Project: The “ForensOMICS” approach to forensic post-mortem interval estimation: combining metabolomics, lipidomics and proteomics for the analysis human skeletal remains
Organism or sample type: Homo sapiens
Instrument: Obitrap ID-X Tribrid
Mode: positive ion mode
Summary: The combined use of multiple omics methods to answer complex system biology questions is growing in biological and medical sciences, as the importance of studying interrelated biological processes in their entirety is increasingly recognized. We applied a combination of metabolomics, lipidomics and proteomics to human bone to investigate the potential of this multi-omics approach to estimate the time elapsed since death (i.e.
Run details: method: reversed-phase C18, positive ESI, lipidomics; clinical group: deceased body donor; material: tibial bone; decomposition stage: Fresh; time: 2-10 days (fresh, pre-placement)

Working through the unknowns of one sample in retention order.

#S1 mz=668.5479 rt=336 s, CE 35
>50%: 89.060; 133.086; 493.390 [C30H53O5+ (C9H21NO2 lost)]
10-50%: 81.070 [C6H9+]; 83.086 [C6H11+]; 85.101 [C6H13+]; 87.044 [C4H7O2+]; 90.063; 93.070 [C7H9+]; 95.086 [C7H11+]; 97.101 [C7H13+]; 109.101 [C8H13+]; 135.117 [C10H15+]; 177.112; 261.222 [C18H29O+]; 335.259 [C21H35O3+]; 339.290 [C21H39O3+]; 599.505; 633.510 [C39H69O6+ (H2O + NH3 lost)]
<10%: 91.054 [C7H7+]; 107.086 [C8H11+]; 117.091 [C6H13O2+]; 121.101 [C9H13+]; 134.090; 221.139; 243.212 [C18H27+]; 293.212 [C18H29O3+]; 617.514
Interpretation: Ion formula probably C39H74NO7+. The spectrum may be mixed.

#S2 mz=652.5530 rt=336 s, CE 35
>50%: 589.484 [C37H65O5+ (C2H9NO lost)]
10-50%: 95.085 [C7H11+]; 179.143 [C12H19O+]; 261.222 [C18H29O+]; 277.217 [C18H29O2+]; 313.274 [C19H37O3+]; 335.259 [C21H35O3+]; 339.290 [C21H39O3+]; 351.254 [C21H35O4+]; 599.504 [C39H67O4+ (2 H2O + NH3 lost)]; 617.513 [C39H69O5+ (H2O + NH3 lost)]
<10%: 79.054 [C6H7+]; 81.070 [C6H9+]; 89.060; 93.070 [C7H9+]; 99.080; 105.070; 107.086 [C8H11+]; 109.101 [C8H13+]; 121.101 [C9H13+]; 133.086; 133.101; 135.117 [C10H15+]; 149.132 [C11H17+]; 151.112; 161.132 [C12H17+]; 163.148 [C12H19+]; 243.211 [C18H27+]
Interpretation: Ion C39H74NO6+, likely [M+NH4]+ of C39H70O6; structure open. Likely class: Glycerolipids.

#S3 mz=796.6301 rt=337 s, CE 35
>50%: 227.128 [C12H19O4+]; 509.385 [C30H53O6+]; 573.489 [C37H65O4+]; 743.584 [C46H79O7+ (2 H2O + NH3 lost)]
10-50%: 95.085 [C7H11+]; 97.101 [C7H13+]; 107.085 [C8H11+]; 109.101 [C8H13+]; 125.096 [C8H13O+]; 171.102 [C9H15O3+]; 189.112 [C9H17O4+]; 245.139 [C12H21O5+]; 479.339 [C28H47O6+]; 481.354 [C28H49O6+]; 483.370 [C28H51O6+]; 495.333 [C28H47O7+]; 505.355; 507.369 [C30H51O6+]; 563.467 [C35H63O5+]; 761.594 [C46H81O8+ (H2O + NH3 lost)]
<10%: 93.070 [C7H9+]; 121.101 [C9H13+]; 135.117 [C10H15+]; 227.201 [C14H27O2+]; 461.329; 465.357 [C28H49O5+]; 491.375 [C30H51O5+]; 733.564 [C44H77O8+ (C2H9NO lost)]
Interpretation: Ion formula probably C46H86NO9+.

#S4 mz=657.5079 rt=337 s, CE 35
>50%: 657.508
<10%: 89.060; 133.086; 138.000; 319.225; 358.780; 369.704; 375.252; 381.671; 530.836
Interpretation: Fragments with one fitting formula: 89.060 C4H9O2+. No formula scored well. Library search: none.

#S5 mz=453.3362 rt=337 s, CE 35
>50%: 89.060; 133.086; 187.037 [C9H8NaO3+]; 240.153; 453.334 [C28H46NaO3+ (precursor)]
10-50%: 71.085 [C5H11+]; 72.089; 73.015; 85.101 [C6H13+]; 100.023; 103.039 [C4H7O3+]; 134.089; 171.923; 239.149; 241.217 [C15H29O2+]; 316.871; 436.338
Interpretation: Ion formula probably C28H46NaO3+. Another ion of the same compound would help confirm this. The spectrum may be mixed.

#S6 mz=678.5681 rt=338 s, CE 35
>50%: 615.499 [C39H67O5+ (C2H9NO lost)]
10-50%: 184.074 [C9H12O4+•]; 277.217 [C18H29O2+]; 339.290 [C21H39O3+]; 351.254 [C21H35O4+]
<10%: 81.070; 93.070 [C7H9+]; 95.086; 99.081; 121.101; 135.117; 151.112 [C10H15O+]; 161.133 [C12H17+]; 179.143 [C12H19O+]; 295.227 [C18H31O3+]
Interpretation: Ion formula probably C41H76NO6+.

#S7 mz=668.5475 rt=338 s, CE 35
>50%: 89.060; 133.086; 493.390 [C30H53O5+ (C9H21NO2 lost)]
10-50%: 81.070 [C6H9+]; 83.086 [C6H11+]; 85.101 [C6H13+]; 87.044 [C4H7O2+]; 93.070 [C7H9+]; 95.086 [C7H11+]; 109.101 [C8H13+]; 117.091 [C6H13O2+]; 134.089; 177.112; 221.139; 277.217 [C18H29O2+]; 335.259 [C21H35O3+]; 339.290 [C21H39O3+]; 599.505; 633.509 [C39H69O6+ (H2O + NH3 lost)]
<10%: 79.054 [C6H7+]; 90.063; 97.101 [C7H13+]; 107.086 [C8H11+]; 121.101 [C9H13+]; 135.117 [C10H15+]; 261.222 [C18H29O+]; 293.212 [C18H29O3+]; 369.265 [C21H37O5+]
Interpretation: Ion C39H74NO7+, likely [M+NH4]+ of C39H70O7; structure open. The spectrum may be mixed.

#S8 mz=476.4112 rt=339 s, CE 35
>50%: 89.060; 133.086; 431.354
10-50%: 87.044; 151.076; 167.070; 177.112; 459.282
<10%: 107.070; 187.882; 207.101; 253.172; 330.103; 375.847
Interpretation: Mass differences fit C2H7N to 431.354. Fragments with one fitting formula: 151.076 C9H11O2+, 107.070 C4H11O3+, 89.060 C4H9O2+, 87.044 C4H7O2+. No formula scored well. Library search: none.

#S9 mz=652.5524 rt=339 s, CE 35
>50%: 589.484 [C37H65O5+ (C2H9NO lost)]
10-50%: 81.070 [C6H9+]; 121.101 [C9H13+]; 135.117 [C10H15+]; 179.143 [C12H19O+]; 261.222 [C18H29O+]; 277.217 [C18H29O2+]; 313.274 [C19H37O3+]; 335.259 [C21H35O3+]; 339.290 [C21H39O3+]; 351.254 [C21H35O4+]; 599.505 [C39H67O4+ (2 H2O + NH3 lost)]; 617.514 [C39H69O5+ (H2O + NH3 lost)]
<10%: 79.054; 83.085 [C6H11+]; 89.060; 91.054; 93.070 [C7H9+]; 95.085 [C7H11+]; 99.080; 105.070; 107.086 [C8H11+]; 109.101 [C8H13+]; 119.086; 149.132 [C11H17+]; 161.133; 163.148; 243.211 [C18H27+]
Interpretation: Ion C39H74NO6+, likely [M+NH4]+ of C39H70O6; structure open.

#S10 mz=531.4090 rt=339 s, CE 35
>50%: 105.001 [C3H5O2S+]; 106.996
10-50%: 71.086 [C5H11+]; 73.028 [C3H5O2+]; 85.101 [C6H13+]; 89.060; 97.101 [C7H13+]; 106.004; 111.117 [C8H15+]; 133.086; 346.213; 347.208
<10%: 74.032; 77.006 [C2H5OS+]; 79.001; 83.085 [C6H11+]; 86.105; 87.044 [C4H7O2+]; 98.105; 106.000; 112.120; 123.011 [C3H7O3S+]; 125.007; 177.112; 274.192; 275.183; 293.196; 345.211 [C18H33O4S+ (C12H26O lost)]
Interpretation: Ion C30H59O5S+, likely [M+H]+ of C30H58O5S; structure open. Likely class: Carboxylic acids and derivatives.
Possible structures for C30H58O5S [M+H]+ (probability): 0.27 Didodecyl 3,3'-sulphinylbispropionate, CCCCCCCCCCCCOC(=O)CC[S+]([O-])CCC(=O)OCCCCCCCCCCCC; 0.06 CCCCCCCCCCCCOC(=O)CCSCCC(=O)OCCCCCCCCCCCCO (in silico); 0.67 something else

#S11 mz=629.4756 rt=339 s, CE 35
>50%: 629.476 [C37H66NaO6+ (precursor)]
<10%: 85.101 [C6H13+]; 87.044 [C4H7O2+]; 89.060; 92.890; 97.077; 133.086; 156.147; 171.881; 177.112; 288.922; 291.193 [C16H28NaO3+]; 313.275 [C19H37O3+]; 317.209 [C18H30NaO3+]; 319.225 [C18H32NaO3+]; 345.693; 355.305; 373.236 [C21H34NaO4+]; 416.259; 473.990; 560.910; 583.170
Interpretation: Ion formula probably C37H66NaO6+.

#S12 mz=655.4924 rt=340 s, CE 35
>50%: 655.492 [C39H68NaO6+ (precursor)]
<10%: 85.101 [C6H13+]; 89.060; 117.160; 125.107; 133.086; 294.023; 313.274 [C19H37O3+]; 314.277; 317.209 [C18H30NaO3+]; 373.237; 514.531; 556.304; 574.492
Interpretation: Ion formula probably C39H68NaO6+.

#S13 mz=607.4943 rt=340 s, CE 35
>50%: 89.060; 589.483 [C37H65O5+ (H2O lost)]
10-50%: 81.070 [C6H9+]; 87.044 [C4H7O2+]; 133.086; 135.117 [C10H15+]; 177.112; 179.143 [C12H19O+]; 221.139; 277.217 [C18H29O2+]; 313.275 [C19H37O3+]; 351.255; 477.026
<10%: 81.090; 95.085 [C7H11+]; 97.101 [C7H13+]; 102.068; 113.916; 113.983; 117.091 [C6H13O2+]; 132.881; 148.036; 177.781; 185.180; 285.818
Interpretation: Ion formula probably C37H67O6+. The spectrum may be mixed.

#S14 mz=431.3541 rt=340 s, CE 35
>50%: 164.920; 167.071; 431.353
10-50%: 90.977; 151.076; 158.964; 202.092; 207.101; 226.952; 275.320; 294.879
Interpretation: Composition C28H47O3+; not identified further. A better scan would help confirm this.

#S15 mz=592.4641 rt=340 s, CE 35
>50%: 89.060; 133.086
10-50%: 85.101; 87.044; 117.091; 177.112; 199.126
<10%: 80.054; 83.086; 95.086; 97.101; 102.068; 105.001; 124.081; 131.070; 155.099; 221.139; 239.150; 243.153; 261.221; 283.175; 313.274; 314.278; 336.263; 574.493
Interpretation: Fragments with one fitting formula: 117.091 C6H13O2+, 95.086 C7H11+, 89.060 C4H9O2+, 87.044 C4H7O2+, 85.101 C6H13+. No formula scored well. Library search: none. The spectrum may be mixed.

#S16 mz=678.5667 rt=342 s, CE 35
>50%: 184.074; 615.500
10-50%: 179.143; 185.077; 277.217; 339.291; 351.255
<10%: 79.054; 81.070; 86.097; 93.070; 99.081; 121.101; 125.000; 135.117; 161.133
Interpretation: Ranked ion formulas (unconfirmed): C41H76NO6+ 0.88. Under C41H76NO6+: main product ions: 615.500 C39H67O5+, 351.255 C21H35O4+, 339.291 C21H39O3+, 277.217 C18H29O2+, 179.143 C12H19O+, 135.117 C10H15+, 93.070 C7H9+. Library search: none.

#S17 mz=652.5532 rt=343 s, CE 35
>50%: 335.259 [C21H35O3+]; 339.290 [C21H39O3+]; 589.484 [C37H65O5+ (C2H9NO lost)]; 617.513 [C39H69O5+ (H2O + NH3 lost)]
10-50%: 81.070 [C6H9+]; 89.060; 93.070 [C7H9+]; 95.086 [C7H11+]; 107.086 [C8H11+]; 109.101 [C8H13+]; 121.101 [C9H13+]; 133.086; 135.117 [C10H15+]; 179.143 [C12H19O+]; 243.211 [C18H27+]; 261.222 [C18H29O+]; 277.217 [C18H29O2+]; 313.274 [C19H37O3+]; 351.253 [C21H35O4+]; 599.504 [C39H67O4+ (2 H2O + NH3 lost)]
<10%: 79.054 [C6H7+]; 83.086 [C6H11+]; 99.081 [C6H11O+]; 123.117 [C9H15+]; 131.086 [C10H11+]; 149.133 [C11H17+]; 163.148 [C12H19+]; 337.275 [C21H37O3+]
Interpretation: Ion formula probably C39H74NO6+.

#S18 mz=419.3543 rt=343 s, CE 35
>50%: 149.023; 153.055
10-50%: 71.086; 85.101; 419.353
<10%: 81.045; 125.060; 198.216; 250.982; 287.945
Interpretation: Fragments with one fitting formula: 153.055 C8H9O3+, 85.101 C6H13+, 71.086 C5H11+. No formula scored well. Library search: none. The spectrum may be mixed.

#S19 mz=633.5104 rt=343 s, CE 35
>50%: 615.499 [C39H67O5+ (H2O lost)]
10-50%: 93.070 [C7H9+]; 179.143 [C12H19O+]; 277.217 [C18H29O2+]; 339.290 [C21H39O3+]; 351.254 [C21H35O4+]
<10%: 79.054 [C6H7+]; 81.070 [C6H9+]; 83.085 [C6H11+]; 95.085 [C7H11+]; 99.080; 105.070 [C8H9+]; 107.086 [C8H11+]; 109.101; 121.101 [C9H13+]; 133.101; 135.117 [C10H15+]; 149.133 [C11H17+]; 151.112 [C10H15O+]; 161.133 [C12H17+]; 295.227 [C18H31O3+]; 633.505 [C39H69O6+ (precursor)]
Interpretation: Ion formula probably C39H69O6+.
